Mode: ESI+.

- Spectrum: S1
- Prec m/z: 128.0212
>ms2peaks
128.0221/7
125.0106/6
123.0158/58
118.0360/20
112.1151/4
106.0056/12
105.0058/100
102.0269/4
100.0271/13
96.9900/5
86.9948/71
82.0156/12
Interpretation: Mass differences fit CO to 100.0271, CH2O2 to 82.0156. It comes off at 0.2 min.

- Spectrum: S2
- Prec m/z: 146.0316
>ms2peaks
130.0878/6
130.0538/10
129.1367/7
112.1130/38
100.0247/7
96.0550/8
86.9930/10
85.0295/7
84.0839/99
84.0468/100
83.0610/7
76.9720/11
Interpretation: Unassigned. It comes off at 0.3 min.

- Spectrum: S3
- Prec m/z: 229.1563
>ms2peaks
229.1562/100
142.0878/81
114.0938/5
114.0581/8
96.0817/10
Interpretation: Small ions: 142.0878 C7H12NO2+, 96.0817 C6H10N+. Formula candidates: C11H21N2O3+ (49% of fragment height). It comes off at 0.3 min.

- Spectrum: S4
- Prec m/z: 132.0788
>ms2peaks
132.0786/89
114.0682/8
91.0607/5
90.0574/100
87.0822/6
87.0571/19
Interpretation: Mass differences fit CH3NO to 87.0571. Small ions: 87.0822 C5H11O+. It comes off at 0.3 min.

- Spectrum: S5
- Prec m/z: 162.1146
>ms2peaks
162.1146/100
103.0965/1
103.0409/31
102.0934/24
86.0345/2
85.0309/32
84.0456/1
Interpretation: Mass differences fit C3H9N to 103.0409, C2H4O2 to 102.0934. It comes off at 0.3 min.

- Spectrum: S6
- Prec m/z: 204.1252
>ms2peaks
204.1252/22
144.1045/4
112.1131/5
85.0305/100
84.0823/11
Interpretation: The ion is C9H18NO4+. A better scan would help confirm this. Some main peaks are unassigned, so the spectrum may be mixed. It comes off at 0.3 min.

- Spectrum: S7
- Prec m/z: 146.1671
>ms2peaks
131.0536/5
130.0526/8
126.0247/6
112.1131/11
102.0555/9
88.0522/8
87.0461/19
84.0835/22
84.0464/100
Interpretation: No confident match or formula. It comes off at 0.4 min.

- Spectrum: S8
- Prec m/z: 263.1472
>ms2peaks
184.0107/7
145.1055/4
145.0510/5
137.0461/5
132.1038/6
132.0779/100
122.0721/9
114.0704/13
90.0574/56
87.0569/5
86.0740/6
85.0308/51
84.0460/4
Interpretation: Tentative composition C8H19N6O4+. Another ion of the same compound would help confirm this. Some main peaks are unassigned, so the spectrum may be mixed. It comes off at 0.4 min.

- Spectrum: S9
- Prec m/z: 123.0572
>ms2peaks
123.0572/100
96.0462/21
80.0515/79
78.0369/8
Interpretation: Tentative composition C4H12O2P+. May be an in-source fragment. Some main peaks are unassigned, so the spectrum may be mixed. It comes off at 0.4 min.

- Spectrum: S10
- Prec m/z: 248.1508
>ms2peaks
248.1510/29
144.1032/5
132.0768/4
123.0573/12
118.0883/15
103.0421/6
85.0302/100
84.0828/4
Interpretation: The ion is C11H22NO5+. A better scan would help confirm this. Some main peaks are unassigned, so the spectrum may be mixed. It comes off at 0.4 min.

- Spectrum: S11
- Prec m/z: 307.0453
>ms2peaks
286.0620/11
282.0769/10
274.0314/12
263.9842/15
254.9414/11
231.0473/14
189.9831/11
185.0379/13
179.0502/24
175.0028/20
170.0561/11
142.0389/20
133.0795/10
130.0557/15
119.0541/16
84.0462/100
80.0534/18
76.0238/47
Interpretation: Mass differences fit C5H8O4 to 175.0028. It comes off at 0.4 min.

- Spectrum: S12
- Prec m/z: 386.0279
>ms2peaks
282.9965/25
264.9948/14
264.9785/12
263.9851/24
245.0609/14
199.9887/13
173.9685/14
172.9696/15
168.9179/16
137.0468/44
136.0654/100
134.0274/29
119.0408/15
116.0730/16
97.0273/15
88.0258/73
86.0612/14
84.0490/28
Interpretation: Small ions: 86.0612 C4H8NO+. It comes off at 0.4 min.

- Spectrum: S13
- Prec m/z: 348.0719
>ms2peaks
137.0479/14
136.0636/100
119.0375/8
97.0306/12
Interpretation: [M+H]+ of C10H14N5O7P, probably adenosine 5'-monophosphate, Nc1ncnc2c1ncn2C1OC(COP(=O)(O)O)C(O)C1O. Likely class: Purine nucleotides. (p = 0.81). It comes off at 0.5 min.
Ranked candidates for C10H14N5O7P [M+H]+: adenosine 5'-monophosphate, Nc1ncnc2c1ncn2C1OC(COP(=O)(O)O)C(O)C1O (81%); 3'-AMP, Nc1ncnc2c1ncn2C1OC(CO)C(OP(=O)(O)O)C1O (3%); not listed (16%)

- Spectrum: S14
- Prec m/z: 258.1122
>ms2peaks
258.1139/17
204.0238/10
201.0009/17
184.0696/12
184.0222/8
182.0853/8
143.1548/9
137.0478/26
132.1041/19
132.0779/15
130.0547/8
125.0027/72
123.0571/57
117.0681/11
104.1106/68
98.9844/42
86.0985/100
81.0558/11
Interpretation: Tentative composition C8H21NO6P+. It comes off at 0.5 min.

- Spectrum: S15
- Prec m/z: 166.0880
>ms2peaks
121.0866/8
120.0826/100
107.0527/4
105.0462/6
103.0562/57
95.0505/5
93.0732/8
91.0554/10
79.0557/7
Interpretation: Tentative composition C9H12NO2+. A better scan would help confirm this. It comes off at 0.5 min.

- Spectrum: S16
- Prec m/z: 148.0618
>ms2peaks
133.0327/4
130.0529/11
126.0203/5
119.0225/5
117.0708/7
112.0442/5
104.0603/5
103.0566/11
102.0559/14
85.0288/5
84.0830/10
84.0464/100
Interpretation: Tentative composition C5H10NO4+. A better scan would help confirm this. Some main peaks are unassigned, so the spectrum may be mixed. It comes off at 0.5 min.

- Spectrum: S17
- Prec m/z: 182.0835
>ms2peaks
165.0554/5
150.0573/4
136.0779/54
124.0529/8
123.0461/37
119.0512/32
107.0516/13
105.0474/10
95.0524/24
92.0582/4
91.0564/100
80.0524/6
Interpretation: Mass differences fit CH2O2 to 136.0779, C2H5NO2 to 107.0516. Formula candidates: C6H16NO3S+ (55% of fragment height). It comes off at 0.5 min.

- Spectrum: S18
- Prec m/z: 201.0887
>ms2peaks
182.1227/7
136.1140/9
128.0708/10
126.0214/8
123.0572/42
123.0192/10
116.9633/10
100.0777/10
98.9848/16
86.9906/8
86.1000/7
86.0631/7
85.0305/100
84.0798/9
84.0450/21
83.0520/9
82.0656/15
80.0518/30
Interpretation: Tentative composition C8H13N2O4+. A better scan would help confirm this. Some main peaks are unassigned, so the spectrum may be mixed. It comes off at 0.6 min.

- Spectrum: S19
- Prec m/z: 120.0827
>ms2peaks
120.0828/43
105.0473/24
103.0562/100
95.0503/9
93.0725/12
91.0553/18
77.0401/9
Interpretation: Mass differences fit NH3 to 103.0562, HCN to 93.0725. It comes off at 0.6 min.

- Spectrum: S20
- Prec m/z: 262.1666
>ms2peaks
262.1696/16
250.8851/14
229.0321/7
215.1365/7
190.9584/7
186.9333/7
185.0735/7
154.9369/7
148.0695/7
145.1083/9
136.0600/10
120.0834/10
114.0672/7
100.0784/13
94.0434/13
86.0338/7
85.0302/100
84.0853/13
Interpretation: Tentative composition C12H24NO5+. A better scan would help confirm this. Some main peaks are unassigned, so the spectrum may be mixed. It comes off at 0.7 min.

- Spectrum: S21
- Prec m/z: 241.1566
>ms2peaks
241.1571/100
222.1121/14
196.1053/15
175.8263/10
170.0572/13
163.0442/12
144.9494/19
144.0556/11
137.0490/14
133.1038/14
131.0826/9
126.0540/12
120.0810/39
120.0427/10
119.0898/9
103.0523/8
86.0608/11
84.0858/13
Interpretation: Tentative composition C12H21N2O3+. A better scan would help confirm this. It comes off at 0.8 min.

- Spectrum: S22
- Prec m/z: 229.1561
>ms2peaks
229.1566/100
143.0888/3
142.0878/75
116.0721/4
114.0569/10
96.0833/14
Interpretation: Likely formula C11H20N2O3 ([M+H]+, ion C11H21N2O3+). A better scan would help confirm this. (p = 0.76). It comes off at 0.8 min.
Annotated peaks: 229.1566 = precursor; 142.0878 = C7H12NO2+ (loss of C4H9NO); 116.0721 = C5H10NO2+

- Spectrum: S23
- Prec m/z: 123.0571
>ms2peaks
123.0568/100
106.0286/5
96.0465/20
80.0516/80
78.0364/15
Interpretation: Mass differences fit HCN to 96.0465, HNCO to 80.0516, CH3NO to 78.0364. It comes off at 1.0 min.

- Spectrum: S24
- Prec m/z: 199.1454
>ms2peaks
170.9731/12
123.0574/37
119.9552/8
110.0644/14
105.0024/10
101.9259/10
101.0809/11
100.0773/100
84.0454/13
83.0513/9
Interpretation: Tentative composition C10H19N2O2+. A better scan would help confirm this. (p = 0.76). It comes off at 1.0 min.
Annotated peaks: 100.0773 = C5H10NO+ (loss of C5H9NO); 84.0454 = C4H6NO+

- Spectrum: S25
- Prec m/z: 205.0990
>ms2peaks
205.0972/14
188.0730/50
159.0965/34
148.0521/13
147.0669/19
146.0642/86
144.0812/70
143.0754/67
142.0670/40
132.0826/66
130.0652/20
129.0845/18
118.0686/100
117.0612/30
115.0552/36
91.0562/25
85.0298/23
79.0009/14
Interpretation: The ion is C11H13N2O2+. A better scan would help confirm this. Some main peaks are unassigned, so the spectrum may be mixed. It comes off at 1.1 min.

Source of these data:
Organism or sample type: Mus musculus
Acquired on: maXis
Material: heart tissue
Health: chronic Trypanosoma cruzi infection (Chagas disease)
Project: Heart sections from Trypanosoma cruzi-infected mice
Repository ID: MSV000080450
